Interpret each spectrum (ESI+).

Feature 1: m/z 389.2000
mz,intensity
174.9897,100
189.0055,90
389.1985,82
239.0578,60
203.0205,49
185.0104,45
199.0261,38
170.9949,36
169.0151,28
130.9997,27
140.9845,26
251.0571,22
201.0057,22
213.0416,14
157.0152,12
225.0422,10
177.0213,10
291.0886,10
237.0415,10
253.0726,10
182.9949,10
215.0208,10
Reads as metal adduct ion. Retention 498 s.

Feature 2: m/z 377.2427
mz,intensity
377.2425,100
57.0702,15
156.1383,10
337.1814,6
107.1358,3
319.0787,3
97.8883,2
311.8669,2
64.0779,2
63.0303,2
Ion formula probably C21H33N2O4+. This scan alone may not settle the call. Retention 498 s.

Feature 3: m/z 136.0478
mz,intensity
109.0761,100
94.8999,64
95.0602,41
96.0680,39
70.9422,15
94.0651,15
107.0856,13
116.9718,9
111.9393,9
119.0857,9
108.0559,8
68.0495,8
Low-mass fragments fit 68.0495 C4H6N+. Retention 495 s.

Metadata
Sample origin: Mus musculus
Acquired on: Q Exactive
Preparation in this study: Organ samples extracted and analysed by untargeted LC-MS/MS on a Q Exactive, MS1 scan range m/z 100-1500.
This injection: sex: female; material: lung
Dataset: ABX 3D Mouse Plates 22-28
